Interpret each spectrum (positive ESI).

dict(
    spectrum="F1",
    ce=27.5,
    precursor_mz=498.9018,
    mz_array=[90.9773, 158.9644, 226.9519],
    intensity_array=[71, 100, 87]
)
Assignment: Likely salt cluster ion: C7H3O10F6Na6+. RT = 1808 s

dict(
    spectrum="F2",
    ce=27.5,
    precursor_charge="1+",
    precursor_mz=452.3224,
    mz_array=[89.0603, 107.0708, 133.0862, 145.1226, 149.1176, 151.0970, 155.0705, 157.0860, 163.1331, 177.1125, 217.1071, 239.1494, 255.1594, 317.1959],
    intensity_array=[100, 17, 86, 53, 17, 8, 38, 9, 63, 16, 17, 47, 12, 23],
    label=["C4H9O2+", "C4H11O3+", "C6H13O3+", "C8H17O2+ (*CCOCCOCCCC)", "C7H17O3+", "C6H15O4+", "C8H11O3+", "C8H13O3+", "C8H19O3+ (*OCCOCCOCCCC)", "C8H17O4+", "C10H17O5+", "C10H23O6+", "", ""]
)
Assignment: [M+NH4]+ of C22H42O8, probably Bis[2-(2-butoxyethoxy)ethyl] hexandioate, CCCCOCCOCCOC(=O)CCCCC(=O)OCCOCCOCCCC. The spectrum may be mixed. RT = 1809 s.
Chance of each structure for C22H42O8 [M+NH4]+: Bis[2-(2-butoxyethoxy)ethyl] hexandioate, CCCCOCCOCCOC(=O)CCCCC(=O)OCCOCCOCCCC (71%) | other (29%)

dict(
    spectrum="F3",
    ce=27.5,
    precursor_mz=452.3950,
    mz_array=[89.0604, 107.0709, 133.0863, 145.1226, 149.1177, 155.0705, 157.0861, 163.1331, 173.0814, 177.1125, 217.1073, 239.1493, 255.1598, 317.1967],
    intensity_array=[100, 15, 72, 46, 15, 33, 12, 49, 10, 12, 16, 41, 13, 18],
    label=["", "C4H11O3+", "", "C8H17O2+", "C7H17O3+", "C8H11O3+", "C8H13O3+", "C8H19O3+", "C8H13O4+", "", "", "C10H23O6+", "", ""]
)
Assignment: C24H54NO6+; most likely C24H50O6 as [M+NH4]+. No structure assigned. The spectrum may be mixed. RT = 1809 s.
Chance of each structure for C24H50O6 [M+NH4]+: CCCCCCCCCCCCCCOCCOCCOCCOCCOCCO (15%) | CCCCCCCCCCOCCOCCOCCOCCOCCOCCCC (9%) | other (76%)

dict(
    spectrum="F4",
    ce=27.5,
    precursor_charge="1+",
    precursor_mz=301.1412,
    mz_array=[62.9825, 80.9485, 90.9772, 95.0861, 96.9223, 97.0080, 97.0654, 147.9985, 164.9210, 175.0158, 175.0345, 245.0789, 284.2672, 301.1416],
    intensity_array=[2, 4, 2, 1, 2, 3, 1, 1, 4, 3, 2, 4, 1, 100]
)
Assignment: Tentative composition C16H22NaO4+. RT = 1810 s

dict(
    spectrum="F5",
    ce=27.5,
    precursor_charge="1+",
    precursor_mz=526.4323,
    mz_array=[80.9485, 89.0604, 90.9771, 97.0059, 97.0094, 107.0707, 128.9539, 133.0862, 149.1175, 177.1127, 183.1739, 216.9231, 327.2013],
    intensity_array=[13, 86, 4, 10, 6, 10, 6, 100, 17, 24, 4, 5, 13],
    label=["", "", "", "", "", "C4H11O3+", "", "", "C7H17O3+", "", "C12H23O+", "", "C14H31O8+"]
)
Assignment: C27H60NO8+; most likely C27H56O8 as [M+NH4]+. No structure assigned. Class: Organooxygen compounds. RT = 1811 s.
Chance of each structure for C27H56O8 [M+NH4]+: CCCCCCCCCCCCCOCCOCCOCCOCCOCCOCCOCCO (27%) | CC(C)CCCCCCCCCCOCCOCCOCCOCCOCCOCCOCCO (7%) | CCCCCCCCCCCC(C)OCCOCCOCCOCCOCCOCCOCCO (in silico) (4%) | other (62%)

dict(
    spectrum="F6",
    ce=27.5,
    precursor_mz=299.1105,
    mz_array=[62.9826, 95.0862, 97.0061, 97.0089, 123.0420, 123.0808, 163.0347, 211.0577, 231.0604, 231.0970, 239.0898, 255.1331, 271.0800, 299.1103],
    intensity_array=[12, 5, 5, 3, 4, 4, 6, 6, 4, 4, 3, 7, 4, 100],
    label=["", "C7H11+", "", "", "C5H8NaO2+", "C8H11O+", "", "C8H12NaO5+ (C4H8O2 lost)", "", "", "C10H16NaO5+ (C2H4O2 lost)", "", "C10H16NaO7+ (C2H4 lost)", "precursor"]
)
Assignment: Ion formula C12H20NaO7+; adduct and structure open. The spectrum may be mixed. RT = 1812 s

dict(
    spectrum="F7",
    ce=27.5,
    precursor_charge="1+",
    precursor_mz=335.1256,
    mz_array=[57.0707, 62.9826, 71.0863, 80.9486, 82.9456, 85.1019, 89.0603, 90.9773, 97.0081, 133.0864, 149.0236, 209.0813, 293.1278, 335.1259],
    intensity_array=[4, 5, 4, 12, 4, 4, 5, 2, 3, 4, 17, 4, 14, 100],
    label=["C4H9+", "", "C5H11+", "", "", "C6H13+", "", "", "", "", "C8H5O3+", "C11H13O4+", "", "precursor"]
)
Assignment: Likely Benzyl butyl phthalate, CCCCOC(=O)c1ccccc1C(=O)OCc1ccccc1 or a close isomer (C19H20O4, [M+Na]+). Another ion of the same compound would help confirm this. RT = 1813 s

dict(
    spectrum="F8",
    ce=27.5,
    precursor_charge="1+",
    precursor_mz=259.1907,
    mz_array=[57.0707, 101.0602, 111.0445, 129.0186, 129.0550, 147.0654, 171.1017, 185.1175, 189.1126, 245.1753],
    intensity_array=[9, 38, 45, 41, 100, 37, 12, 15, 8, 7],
    label=["C4H9+", "C5H9O2+", "C6H7O2+", "", "C6H9O3+", "C6H11O4+", "C9H15O3+ (C5H12O lost)", "C10H17O3+ (C4H10O lost)", "C9H17O4+ (C5H10 lost)", "C13H25O4+ (CH2 lost)"]
)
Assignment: C14H27O4+; most likely C14H26O4 as [M+H]+. No structure assigned. RT = 1814 s.
Chance of each structure for C14H26O4 [M+H]+: Diisobutyl adipate, CC(C)COC(=O)CCCCC(=O)OCC(C)C (30%) | dibutyladipate, CCCCOC(=O)CCCCC(=O)OCCCC (21%) | other (49%)

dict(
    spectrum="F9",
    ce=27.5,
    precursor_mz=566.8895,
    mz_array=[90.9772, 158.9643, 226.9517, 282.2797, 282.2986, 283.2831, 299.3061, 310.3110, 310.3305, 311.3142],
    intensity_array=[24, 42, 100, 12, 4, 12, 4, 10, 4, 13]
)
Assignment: Likely salt cluster ion: C8O8F12Na5+. RT = 1814 s

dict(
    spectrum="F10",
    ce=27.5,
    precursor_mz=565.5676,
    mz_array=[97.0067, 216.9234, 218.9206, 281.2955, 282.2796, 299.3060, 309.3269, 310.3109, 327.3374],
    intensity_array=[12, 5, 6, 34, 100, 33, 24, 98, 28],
    label=["", "", "", "C18H37N2+", "C18H36NO+", "C18H39N2O+", "C20H41N2+", "C20H40NO+", "C20H43N2O+"]
)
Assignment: Likely N-[2-(hexadecanoylamino)ethyl]octadecanamide, CCCCCCCCCCCCCCCCCC(=O)NCCNC(=O)CCCCCCCCCCCCCCC or a close isomer (C36H72N2O2, [M+H]+). RT = 1814 s.
Chance of each structure for C36H72N2O2 [M+H]+: N-[2-(hexadecanoylamino)ethyl]octadecanamide, CCCCCCCCCCCCCCCCCC(=O)NCCNC(=O)CCCCCCCCCCCCCCC (72%) | other (28%)

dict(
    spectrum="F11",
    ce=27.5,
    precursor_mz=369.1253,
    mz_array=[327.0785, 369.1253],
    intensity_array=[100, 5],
    label=["C18H16O4P+ (C3H6 lost)", "precursor"]
)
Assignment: [M+H]+ of C21H21O4P; best candidate, uncertain: 2-Isopropylphenyl diphenyl phosphate, CC(C)c1ccccc1OP(=O)(Oc1ccccc1)Oc1ccccc1. RT = 1816 s.
Chance of each structure for C21H21O4P [M+H]+: 2-Isopropylphenyl diphenyl phosphate, CC(C)c1ccccc1OP(=O)(Oc1ccccc1)Oc1ccccc1 (57%) | diphenyl (4-propan-2-ylphenyl) phosphate, CC(C)c1ccc(OP(=O)(Oc2ccccc2)Oc2ccccc2)cc1 (16%) | other (27%)

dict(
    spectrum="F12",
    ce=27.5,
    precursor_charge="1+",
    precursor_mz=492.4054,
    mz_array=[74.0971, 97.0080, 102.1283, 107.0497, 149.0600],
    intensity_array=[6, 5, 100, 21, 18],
    label=["", "", "", "C7H7O+", "C9H9O2+"]
)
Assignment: Tentative composition C30H54NO4+. RT = 1816 s

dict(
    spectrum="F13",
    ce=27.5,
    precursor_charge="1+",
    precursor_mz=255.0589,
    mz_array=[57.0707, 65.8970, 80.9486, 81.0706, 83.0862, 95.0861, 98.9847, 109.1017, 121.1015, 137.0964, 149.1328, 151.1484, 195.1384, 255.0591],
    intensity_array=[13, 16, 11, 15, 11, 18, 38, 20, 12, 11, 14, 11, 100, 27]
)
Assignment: Unassigned. The spectrum may be mixed. RT = 1817 s

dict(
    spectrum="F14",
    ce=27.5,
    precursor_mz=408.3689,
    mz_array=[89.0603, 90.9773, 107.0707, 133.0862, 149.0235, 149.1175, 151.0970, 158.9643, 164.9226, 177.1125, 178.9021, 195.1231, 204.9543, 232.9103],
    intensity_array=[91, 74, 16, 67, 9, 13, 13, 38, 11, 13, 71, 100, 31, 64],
    label=["", "", "C4H11O3+", "", "", "C7H17O3+", "C6H15O4+", "", "", "", "", "C8H19O5+", "", ""]
)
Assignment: Tentative composition C22H50NO5+. RT = 1817 s.
Chance of each structure for C22H46O5 [M+NH4]+: 2-[2-[2-(2-tetradecoxyethoxy)ethoxy]ethoxy]ethanol, CCCCCCCCCCCCCCOCCOCCOCCOCCO (43%) | other (57%)

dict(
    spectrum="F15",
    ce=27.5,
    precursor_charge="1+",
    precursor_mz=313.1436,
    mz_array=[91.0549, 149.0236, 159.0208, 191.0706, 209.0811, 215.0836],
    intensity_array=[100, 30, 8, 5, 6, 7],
    label=["C7H7+", "C8H5O3+", "", "C11H11O3+", "C11H13O4+", ""]
)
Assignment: Likely Benzyl butyl phthalate, CCCCOC(=O)c1ccccc1C(=O)OCc1ccccc1 or a close isomer (C19H20O4, [M+H]+). Class: Benzene and substituted derivatives. RT = 1818 s.
Chance of each structure for C19H20O4 [M+H]+: Benzyl butyl phthalate, CCCCOC(=O)c1ccccc1C(=O)OCc1ccccc1 (83%) | other (17%)

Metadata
Source: Homo sapiens
Instrument: Thermo Q Exactive Orbitrap
Treatment: adipogenic differentiation cocktail
Strain: TERT-hWA
Method: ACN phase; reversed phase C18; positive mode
Material: Adipocyte spheroids
Extract: ACN phase
Time: day 6
Dataset: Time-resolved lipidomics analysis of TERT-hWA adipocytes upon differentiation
